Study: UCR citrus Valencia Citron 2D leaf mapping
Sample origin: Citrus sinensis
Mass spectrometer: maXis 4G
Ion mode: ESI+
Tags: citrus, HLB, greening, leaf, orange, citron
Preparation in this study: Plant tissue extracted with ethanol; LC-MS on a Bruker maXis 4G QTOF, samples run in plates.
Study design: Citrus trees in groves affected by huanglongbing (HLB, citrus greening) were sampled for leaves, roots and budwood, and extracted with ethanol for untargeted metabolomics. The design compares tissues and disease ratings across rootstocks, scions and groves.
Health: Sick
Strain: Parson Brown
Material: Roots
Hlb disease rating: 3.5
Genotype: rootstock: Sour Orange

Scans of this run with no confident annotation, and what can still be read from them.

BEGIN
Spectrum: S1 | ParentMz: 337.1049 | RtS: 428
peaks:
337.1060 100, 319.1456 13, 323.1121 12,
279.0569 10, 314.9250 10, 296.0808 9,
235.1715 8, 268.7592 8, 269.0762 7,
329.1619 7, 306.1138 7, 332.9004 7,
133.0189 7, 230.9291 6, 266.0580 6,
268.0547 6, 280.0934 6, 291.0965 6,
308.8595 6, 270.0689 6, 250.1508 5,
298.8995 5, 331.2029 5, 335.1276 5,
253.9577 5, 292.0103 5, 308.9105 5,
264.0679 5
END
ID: Best ion formula, uncertain: C18H18NaO5+. This ion alone may not settle the call.

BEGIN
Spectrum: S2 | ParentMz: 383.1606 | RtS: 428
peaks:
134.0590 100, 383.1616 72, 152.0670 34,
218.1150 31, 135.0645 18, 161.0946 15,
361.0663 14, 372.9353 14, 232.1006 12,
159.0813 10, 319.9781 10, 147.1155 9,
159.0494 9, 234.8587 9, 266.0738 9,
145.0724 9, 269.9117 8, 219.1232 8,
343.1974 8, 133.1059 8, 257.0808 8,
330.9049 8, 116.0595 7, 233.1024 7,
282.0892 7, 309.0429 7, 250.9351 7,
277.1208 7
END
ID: Ion C21H23N2O5+, likely [M+H]+ of C21H22N2O5; structure open. A better scan would help confirm this. Estimated probability 0.71.
Peak formulas, by exact mass: 383.1616 C21H23N2O5+ (precursor); 282.0892 C20H12NO+; 277.1208 C19H17O2+; 257.0808 C15H13O4+; 161.0946 C11H13O+; 159.0813 C11H11O+; 147.1155 C11H15+; 134.0590 C8H8NO+

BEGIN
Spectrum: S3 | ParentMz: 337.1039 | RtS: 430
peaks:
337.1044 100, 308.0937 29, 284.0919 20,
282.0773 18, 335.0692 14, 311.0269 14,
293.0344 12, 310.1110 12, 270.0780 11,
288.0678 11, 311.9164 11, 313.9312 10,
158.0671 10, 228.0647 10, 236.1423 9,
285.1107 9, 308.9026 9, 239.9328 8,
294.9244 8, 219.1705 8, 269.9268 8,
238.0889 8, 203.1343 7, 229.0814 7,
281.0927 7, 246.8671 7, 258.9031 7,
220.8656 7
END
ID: Best ion formula, uncertain: C18H18NaO5+. This ion alone may not settle the call. Some main peaks are unassigned, so the spectrum may be mixed.

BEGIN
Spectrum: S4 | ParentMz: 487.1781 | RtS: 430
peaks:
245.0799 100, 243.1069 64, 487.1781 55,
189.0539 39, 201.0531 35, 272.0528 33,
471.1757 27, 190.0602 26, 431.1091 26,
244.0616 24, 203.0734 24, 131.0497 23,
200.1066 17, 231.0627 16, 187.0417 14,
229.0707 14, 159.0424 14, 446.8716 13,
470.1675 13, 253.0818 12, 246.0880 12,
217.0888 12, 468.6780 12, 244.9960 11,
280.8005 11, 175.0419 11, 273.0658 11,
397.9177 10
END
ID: Best ion formula, uncertain: C29H27O7+. A better scan would help confirm this.

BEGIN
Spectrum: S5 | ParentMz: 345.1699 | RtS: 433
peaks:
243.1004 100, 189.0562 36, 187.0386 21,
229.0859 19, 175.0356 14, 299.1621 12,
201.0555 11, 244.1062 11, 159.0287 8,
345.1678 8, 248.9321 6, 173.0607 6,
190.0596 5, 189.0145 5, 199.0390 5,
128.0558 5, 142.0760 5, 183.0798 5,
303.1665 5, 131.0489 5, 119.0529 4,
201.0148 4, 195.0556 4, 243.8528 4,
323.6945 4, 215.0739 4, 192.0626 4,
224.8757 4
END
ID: Ion C20H25O5+, likely [M+H]+ of C20H24O5; structure open. Likely class: Coumarins and derivatives. Estimated probability 0.86.
Peak formulas, by exact mass: 345.1678 C20H25O5+ (precursor); 299.1621 C19H23O3+ loss of CH2O2; 243.1004 C15H15O3+; 229.0859 C14H13O3+; 201.0555 C12H9O3+; 199.0390 C12H7O3+; 187.0386 C11H7O3+; 183.0798 C13H11O+; 173.0607 C11H9O2+; 159.0287 C6H7O5+; 131.0489 C9H7O+

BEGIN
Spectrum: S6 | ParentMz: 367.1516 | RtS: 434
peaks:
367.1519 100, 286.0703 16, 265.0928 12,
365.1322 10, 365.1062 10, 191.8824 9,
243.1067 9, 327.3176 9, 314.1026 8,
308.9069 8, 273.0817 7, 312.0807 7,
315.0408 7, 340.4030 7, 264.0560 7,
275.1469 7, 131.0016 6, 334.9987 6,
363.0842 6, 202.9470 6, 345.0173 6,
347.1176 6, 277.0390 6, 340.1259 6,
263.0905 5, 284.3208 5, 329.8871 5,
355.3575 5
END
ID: Best ion formula, uncertain: C20H24NaO5+. A better scan would help confirm this.

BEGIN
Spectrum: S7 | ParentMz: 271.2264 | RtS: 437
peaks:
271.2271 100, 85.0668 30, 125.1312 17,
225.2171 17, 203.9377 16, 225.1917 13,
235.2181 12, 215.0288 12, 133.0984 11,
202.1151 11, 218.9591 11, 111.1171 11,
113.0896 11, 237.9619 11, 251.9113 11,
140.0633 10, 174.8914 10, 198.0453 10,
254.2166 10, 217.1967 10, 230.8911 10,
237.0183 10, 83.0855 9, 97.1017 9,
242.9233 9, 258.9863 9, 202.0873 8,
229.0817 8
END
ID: Composition C16H31O3+; not identified further. A better scan would help confirm this. Some main peaks are unassigned, so the spectrum may be mixed.

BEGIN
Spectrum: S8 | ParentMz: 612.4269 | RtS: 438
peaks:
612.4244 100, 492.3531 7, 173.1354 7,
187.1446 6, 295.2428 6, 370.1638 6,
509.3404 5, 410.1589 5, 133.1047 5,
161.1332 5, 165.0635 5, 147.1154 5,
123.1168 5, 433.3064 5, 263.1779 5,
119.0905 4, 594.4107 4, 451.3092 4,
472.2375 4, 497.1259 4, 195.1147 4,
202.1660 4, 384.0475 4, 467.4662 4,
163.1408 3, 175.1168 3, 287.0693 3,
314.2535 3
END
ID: Best ion formula, uncertain: C37H58NO6+. A better scan would help confirm this.
